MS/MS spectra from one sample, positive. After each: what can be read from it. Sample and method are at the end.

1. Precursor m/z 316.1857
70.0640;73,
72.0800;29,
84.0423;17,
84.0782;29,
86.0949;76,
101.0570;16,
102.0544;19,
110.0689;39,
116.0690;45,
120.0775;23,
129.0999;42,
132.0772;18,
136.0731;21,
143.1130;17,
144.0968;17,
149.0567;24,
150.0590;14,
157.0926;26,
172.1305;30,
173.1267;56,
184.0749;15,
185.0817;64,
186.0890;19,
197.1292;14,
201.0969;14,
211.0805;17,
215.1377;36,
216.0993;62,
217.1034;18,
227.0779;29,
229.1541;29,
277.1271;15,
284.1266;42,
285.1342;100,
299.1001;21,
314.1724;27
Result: Ion C14H26N3O5+, likely [M+H]+ of C14H25N3O5; structure open. Elutes at 80 s.
Peak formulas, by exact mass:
- 70.0640 C4H8N+
- 72.0800 C4H10N+
- 84.0423 C4H6NO+
- 86.0949 C5H12N+
- 102.0544 C4H8NO2+
- 110.0689 C5H8N3+
- 116.0690 C5H10NO2+
- 129.0999 C6H13N2O+
- 136.0731 C8H10NO+
- 149.0567 C7H7N3O+•
- 172.1305 C9H18NO2+
- 173.1267 C8H17N2O2+
- 185.0817 C12H11NO+•
- 186.0890 C12H12NO+
- 211.0805 C10H13NO4+•
- 215.1377 C10H19N2O3+
- 216.0993 C13H14NO2+
Candidates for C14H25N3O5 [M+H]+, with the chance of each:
- Ser-Ile-Pro, CCC(C)C(NC(=O)C(N)CO)C(=O)N1CCCC1C(=O)O 0.06
- Ser-Leu-Pro, CC(C)CC(NC(=O)C(N)CO)C(=O)N1CCCC1C(=O)O 0.06
- Leu-Ser-Pro, CC(C)CC(N)C(=O)NC(CO)C(=O)N1CCCC1C(=O)O 0.04
- something else 0.84

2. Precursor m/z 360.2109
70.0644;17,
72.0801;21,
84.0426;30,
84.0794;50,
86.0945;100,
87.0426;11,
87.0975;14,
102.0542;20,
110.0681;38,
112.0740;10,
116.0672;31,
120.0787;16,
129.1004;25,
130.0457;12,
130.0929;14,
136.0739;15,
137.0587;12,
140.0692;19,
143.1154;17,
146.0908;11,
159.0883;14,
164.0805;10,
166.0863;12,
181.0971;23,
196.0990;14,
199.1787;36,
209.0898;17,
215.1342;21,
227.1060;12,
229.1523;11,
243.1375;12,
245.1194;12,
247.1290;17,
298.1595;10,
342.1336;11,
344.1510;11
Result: Ion C16H30N3O6+, likely [M+H]+ of C16H29N3O6; structure open. This scan alone may not settle the call. Elutes at 84 s.
Peak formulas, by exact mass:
- 70.0644 C4H8N+
- 72.0801 C4H10N+
- 84.0426 C4H6NO+
- 84.0794 C5H10N+
- 86.0945 C5H12N+
- 87.0426 C4H7O2+
- 102.0542 C4H8NO2+
- 120.0787 C8H10N+
- 129.1004 C6H13N2O+
- 136.0739 C8H10NO+
- 137.0587 C8H9O2+
- 140.0692 C7H10NO2+
- 143.1154 C7H15N2O+
- 146.0908 C5H12N3O2+
- 164.0805 C8H10N3O+
- 199.1787 C11H23N2O+
- 229.1523 C11H21N2O3+
- 247.1290 C15H19O3+
- 298.1595 C15H24NO5+ loss of CH6N2O
Candidates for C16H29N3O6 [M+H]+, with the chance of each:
- Leu-Glu-Val, CC(C)CC(N)C(=O)NC(CCC(=O)O)C(=O)NC(C(=O)O)C(C)C 0.12
- Ile-Glu-Val, CCC(C)C(N)C(=O)NC(CCC(=O)O)C(=O)NC(C(=O)O)C(C)C 0.06
- Leu-Leu-Asp, CC(C)CC(N)C(=O)NC(CC(C)C)C(=O)NC(CC(=O)O)C(=O)O 0.03
- something else 0.79

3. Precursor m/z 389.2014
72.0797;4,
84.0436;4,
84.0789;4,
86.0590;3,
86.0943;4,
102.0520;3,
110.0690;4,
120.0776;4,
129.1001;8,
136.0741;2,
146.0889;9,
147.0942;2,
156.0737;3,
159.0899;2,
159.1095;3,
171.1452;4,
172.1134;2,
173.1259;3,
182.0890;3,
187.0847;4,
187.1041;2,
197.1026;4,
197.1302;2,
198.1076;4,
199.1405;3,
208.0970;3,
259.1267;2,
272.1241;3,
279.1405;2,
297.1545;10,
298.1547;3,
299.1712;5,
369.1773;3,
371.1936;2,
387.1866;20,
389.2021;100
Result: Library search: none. Formula: undetermined. Small ions: 86.0943 C5H12N+, 86.0590 C4H8NO+, 84.0789 C5H10N+, 84.0436 C4H6NO+, 72.0797 C4H10N+. Elutes at 85 s.

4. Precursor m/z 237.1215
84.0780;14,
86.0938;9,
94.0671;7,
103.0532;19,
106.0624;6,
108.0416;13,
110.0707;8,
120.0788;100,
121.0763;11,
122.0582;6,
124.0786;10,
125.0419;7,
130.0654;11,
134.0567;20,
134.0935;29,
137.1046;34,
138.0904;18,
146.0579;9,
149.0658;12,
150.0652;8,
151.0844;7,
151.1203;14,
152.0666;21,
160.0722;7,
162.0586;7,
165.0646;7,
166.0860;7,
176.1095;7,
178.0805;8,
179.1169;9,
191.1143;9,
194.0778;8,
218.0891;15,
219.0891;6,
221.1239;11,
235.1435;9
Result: Best ion formula, uncertain: C12H17N2O3+. Elutes at 85 s.
Peak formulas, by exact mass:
- 103.0532 C8H7+
- 120.0788 C8H10N+
- 122.0582 C7H8NO+
- 137.1046 C8H13N2+
- 138.0904 C8H12NO+ loss of C4H5NO2
- 146.0579 C9H8NO+ loss of C3H9NO2
- 151.0844 C8H11N2O+ loss of C4H6O2
- 151.1203 C9H15N2+ loss of C3H2O3
- 165.0646 C8H9N2O2+ loss of C4H8O
- 179.1169 C10H15N2O+ loss of C2H2O2
- 191.1143 C11H15N2O+ loss of CH2O2
- 194.0778 C10H12NO3+ loss of C2H5N

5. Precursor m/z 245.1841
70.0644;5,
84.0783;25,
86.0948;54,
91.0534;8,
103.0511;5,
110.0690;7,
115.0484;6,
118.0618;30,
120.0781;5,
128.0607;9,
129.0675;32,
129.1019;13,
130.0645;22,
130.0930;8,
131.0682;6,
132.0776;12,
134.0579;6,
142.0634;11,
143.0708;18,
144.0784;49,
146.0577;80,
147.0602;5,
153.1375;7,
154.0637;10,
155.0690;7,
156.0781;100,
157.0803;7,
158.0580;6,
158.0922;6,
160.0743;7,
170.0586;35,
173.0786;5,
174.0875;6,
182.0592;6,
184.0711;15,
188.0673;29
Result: Best ion formula, uncertain: C12H25N2O3+. This scan alone may not settle the call. Elutes at 86 s.

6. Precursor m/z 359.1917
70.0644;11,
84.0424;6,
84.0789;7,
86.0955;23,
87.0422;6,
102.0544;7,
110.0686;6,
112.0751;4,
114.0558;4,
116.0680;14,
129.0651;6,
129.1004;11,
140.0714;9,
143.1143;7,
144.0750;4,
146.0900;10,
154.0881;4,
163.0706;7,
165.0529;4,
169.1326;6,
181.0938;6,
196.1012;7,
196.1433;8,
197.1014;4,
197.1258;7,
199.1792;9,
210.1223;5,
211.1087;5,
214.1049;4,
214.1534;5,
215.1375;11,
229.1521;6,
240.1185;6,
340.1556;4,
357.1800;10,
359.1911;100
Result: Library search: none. Formula: undetermined. Small ions: 169.1326 C9H17N2O+, 146.0900 C5H12N3O2+, 112.0751 C6H10NO+, 102.0544 C4H8NO2+, 87.0422 C4H7O2+, 86.0955 C5H12N+, 84.0789 C5H10N+, 70.0644 C4H8N+. Elutes at 89 s.

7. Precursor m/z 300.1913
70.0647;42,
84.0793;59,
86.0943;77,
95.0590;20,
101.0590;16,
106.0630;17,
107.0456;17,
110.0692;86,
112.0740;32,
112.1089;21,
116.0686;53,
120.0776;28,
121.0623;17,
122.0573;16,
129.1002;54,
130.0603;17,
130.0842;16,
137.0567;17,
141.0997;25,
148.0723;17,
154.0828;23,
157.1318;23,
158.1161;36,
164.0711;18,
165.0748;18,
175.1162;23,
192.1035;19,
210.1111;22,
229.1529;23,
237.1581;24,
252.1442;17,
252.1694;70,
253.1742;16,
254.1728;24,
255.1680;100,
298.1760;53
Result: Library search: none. Formula candidates: C14H26N3O4+ (score 0.21, explains 87%). Losses from the precursor: CH3NO to 255.1680. Small ions: 116.0686 C5H10NO2+, 101.0590 C5H9O2+, 95.0590 C5H7N2+, 86.0943 C5H12N+, 84.0793 C5H10N+, 70.0647 C4H8N+. Elutes at 90 s.

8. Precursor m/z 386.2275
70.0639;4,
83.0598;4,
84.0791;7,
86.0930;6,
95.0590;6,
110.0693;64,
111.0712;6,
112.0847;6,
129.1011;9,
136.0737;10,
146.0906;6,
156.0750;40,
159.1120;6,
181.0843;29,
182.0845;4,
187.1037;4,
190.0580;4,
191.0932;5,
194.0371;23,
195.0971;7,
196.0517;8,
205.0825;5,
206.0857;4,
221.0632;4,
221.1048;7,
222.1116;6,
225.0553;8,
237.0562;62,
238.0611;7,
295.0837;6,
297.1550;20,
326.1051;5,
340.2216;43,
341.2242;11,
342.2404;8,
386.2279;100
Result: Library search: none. Formula: undetermined. Small ions: 95.0590 C5H7N2+, 84.0791 C5H10N+, 83.0598 C4H7N2+, 70.0639 C4H8N+. Elutes at 91 s.

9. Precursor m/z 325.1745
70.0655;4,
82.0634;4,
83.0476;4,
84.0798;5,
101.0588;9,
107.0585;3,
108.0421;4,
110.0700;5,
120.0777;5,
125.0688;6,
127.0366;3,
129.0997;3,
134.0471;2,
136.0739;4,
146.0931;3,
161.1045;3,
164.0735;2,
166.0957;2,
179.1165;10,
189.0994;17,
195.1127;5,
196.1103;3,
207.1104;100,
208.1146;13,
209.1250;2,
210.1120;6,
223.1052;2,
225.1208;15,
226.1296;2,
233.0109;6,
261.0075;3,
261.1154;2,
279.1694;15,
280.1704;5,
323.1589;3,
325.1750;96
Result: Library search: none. Formula candidates: C16H25N2O5+ (score 0.78, explains 75%). Top candidate: [M+H]+ of C16H24N2O5. Under C16H25N2O5+: peaks explained: 225.1208 C11H17N2O3+, 207.1104 C11H15N2O2+, 189.0994 C11H13N2O+, 179.1165 C10H15N2O+, 136.0739 C8H10NO+, 125.0688 C6H9N2O+, 101.0588 C5H9O2+, 84.0798 C5H10N+, 82.0634 C5H8N+. Elutes at 95 s.

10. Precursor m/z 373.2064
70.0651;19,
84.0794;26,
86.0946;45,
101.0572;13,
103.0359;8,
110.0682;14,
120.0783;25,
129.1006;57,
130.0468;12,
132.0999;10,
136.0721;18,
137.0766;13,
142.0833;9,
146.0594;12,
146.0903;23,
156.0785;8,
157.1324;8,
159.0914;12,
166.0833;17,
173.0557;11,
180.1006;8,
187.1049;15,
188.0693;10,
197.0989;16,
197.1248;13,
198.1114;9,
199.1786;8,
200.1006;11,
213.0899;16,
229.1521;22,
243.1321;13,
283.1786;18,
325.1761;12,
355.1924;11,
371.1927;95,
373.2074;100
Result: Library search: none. Formula: undetermined. Losses from the precursor: H2O to 355.1924. Small ions: 157.1324 C8H17N2O+, 156.0785 C11H10N+, 86.0946 C5H12N+, 84.0794 C5H10N+, 70.0651 C4H8N+. Elutes at 99 s.

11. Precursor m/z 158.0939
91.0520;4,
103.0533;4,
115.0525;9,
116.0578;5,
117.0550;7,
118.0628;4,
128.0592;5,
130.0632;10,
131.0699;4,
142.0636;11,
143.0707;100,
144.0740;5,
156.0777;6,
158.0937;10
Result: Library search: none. Formula: undetermined. Small ions: 142.0636 C10H8N+, 130.0632 C9H8N+, 115.0525 C9H7+. Elutes at 104 s.

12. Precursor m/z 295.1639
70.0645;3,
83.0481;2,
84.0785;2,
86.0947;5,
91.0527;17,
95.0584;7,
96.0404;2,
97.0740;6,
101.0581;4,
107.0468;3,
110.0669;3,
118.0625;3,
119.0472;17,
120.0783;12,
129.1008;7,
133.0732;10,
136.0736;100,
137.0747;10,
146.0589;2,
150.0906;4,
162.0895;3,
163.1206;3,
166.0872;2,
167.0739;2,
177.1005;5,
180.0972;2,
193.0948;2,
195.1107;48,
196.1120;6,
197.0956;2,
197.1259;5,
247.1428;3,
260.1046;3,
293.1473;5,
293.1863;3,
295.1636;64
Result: [M+H]+ of C15H22N2O4; probably H-Tyr-Leu-OH, CC(C)CC(NC(=O)C(N)Cc1ccc(O)cc1)C(=O)O or a near isomer. Class: Carboxylic acids and derivatives. Elutes at 107 s.
Peak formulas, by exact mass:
- 86.0947 C5H12N+
- 91.0527 C7H7+
- 95.0584 C5H7N2+
- 97.0740 C5H9N2+
- 119.0472 C8H7O+
- 120.0783 C8H10N+
- 129.1008 C6H13N2O+
- 136.0736 C8H10NO+
- 177.1005 C10H13N2O+
- 195.1107 C10H15N2O2+
- 197.1259 C10H17N2O2+ loss of C5H6O2
- 295.1636 C15H23N2O4+ (precursor)
Candidates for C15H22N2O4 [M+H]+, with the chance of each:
- H-Tyr-Ile-OH, CCC(C)C(NC(=O)C(N)Cc1ccc(O)cc1)C(=O)O 0.15
- H-Tyr-Leu-OH, CC(C)CC(NC(=O)C(N)Cc1ccc(O)cc1)C(=O)O 0.09
- something else 0.76

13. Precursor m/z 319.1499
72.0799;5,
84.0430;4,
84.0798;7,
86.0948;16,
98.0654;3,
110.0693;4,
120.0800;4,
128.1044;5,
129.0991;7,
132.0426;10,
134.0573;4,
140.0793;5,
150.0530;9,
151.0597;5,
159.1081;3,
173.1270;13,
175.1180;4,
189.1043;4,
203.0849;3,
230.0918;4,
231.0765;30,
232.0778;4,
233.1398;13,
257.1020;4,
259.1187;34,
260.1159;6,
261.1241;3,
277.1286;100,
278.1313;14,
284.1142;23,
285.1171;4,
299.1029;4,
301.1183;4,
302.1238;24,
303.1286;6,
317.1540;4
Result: Best ion formula, uncertain: C14H19N6O3+. This scan alone may not settle the call. Elutes at 110 s.

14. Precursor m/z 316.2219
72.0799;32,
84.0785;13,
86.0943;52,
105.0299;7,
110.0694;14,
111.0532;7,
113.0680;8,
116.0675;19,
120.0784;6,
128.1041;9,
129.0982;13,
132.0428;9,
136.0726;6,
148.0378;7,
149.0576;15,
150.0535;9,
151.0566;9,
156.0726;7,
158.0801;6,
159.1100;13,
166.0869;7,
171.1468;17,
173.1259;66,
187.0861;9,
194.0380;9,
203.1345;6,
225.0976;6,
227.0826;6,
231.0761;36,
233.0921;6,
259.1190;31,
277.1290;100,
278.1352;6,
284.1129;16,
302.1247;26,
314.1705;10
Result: Best ion formula, uncertain: C15H30N3O4+. Elutes at 110 s.

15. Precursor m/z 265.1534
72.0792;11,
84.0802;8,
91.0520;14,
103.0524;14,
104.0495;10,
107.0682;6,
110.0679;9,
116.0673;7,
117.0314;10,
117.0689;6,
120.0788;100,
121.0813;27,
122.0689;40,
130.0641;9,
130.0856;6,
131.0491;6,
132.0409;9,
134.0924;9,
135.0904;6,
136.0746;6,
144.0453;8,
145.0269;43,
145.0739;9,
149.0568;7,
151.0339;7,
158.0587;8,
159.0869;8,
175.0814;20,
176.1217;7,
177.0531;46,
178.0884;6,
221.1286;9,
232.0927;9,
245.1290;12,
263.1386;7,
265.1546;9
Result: Tentatively Phenylalanylvaline, CC(C)C(NC(=O)C(N)Cc1ccccc1)C(=O)O or a related isomer (C14H20N2O3, [M+H]+). Elutes at 111 s.
Peak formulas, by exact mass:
- 72.0792 C4H10N+
- 84.0802 C5H10N+
- 91.0520 C7H7+
- 103.0524 C8H7+
- 107.0682 C4H11O3+
- 117.0314 C8H5O+
- 117.0689 C9H9+
- 120.0788 C8H10N+
- 130.0641 C9H8N+
- 130.0856 C6H12NO2+
- 135.0904 C8H11N2+
- 136.0746 C8H10NO+
- 145.0269 C9H5O2+
- 145.0739 C9H9N2+
- 149.0568 C9H9O2+
- 177.0531 C10H9O3+ loss of C4H12N2
- 265.1546 C14H21N2O3+ (precursor)
Candidates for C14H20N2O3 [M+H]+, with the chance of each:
- Phenylalanylvaline, CC(C)C(NC(=O)C(N)Cc1ccccc1)C(=O)O 0.16
- something else 0.84

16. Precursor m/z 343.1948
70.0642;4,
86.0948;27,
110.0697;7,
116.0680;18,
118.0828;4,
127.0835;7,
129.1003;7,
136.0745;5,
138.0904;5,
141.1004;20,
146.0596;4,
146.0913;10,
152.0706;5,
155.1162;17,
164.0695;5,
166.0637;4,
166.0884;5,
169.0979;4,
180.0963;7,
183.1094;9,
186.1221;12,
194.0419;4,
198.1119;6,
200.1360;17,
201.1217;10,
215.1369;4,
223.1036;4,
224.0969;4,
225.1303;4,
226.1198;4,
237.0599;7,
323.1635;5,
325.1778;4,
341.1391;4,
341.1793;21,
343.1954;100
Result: Best ion formula, uncertain: C15H27N4O5+. This scan alone may not settle the call. Elutes at 112 s.
Peak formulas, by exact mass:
- 70.0642 C4H8N+
- 86.0948 C5H12N+
- 110.0697 C5H8N3+
- 129.1003 C6H13N2O+
- 136.0745 C8H10NO+
- 138.0904 C8H12NO+
- 141.1004 C7H13N2O+
- 146.0913 C5H12N3O2+
- 155.1162 C8H15N2O+
- 164.0695 C9H10NO2+
- 166.0637 C12H8N+
- 180.0963 C5H14N3O4+
- 183.1094 C9H15N2O2+
- 186.1221 C8H16N3O2+
- 198.1119 C13H14N2+•
- 200.1360 C9H18N3O2+
- 201.1217 C9H17N2O3+
- 215.1369 C10H19N2O3+
- 223.1036 C11H15N2O3+
- 225.1303 C10H17N4O2+
- 226.1198 C13H14N4+•
- 343.1954 C15H27N4O5+ (precursor)

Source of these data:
Organism: Homo sapiens
Mass spectrometer: maXis
Preparation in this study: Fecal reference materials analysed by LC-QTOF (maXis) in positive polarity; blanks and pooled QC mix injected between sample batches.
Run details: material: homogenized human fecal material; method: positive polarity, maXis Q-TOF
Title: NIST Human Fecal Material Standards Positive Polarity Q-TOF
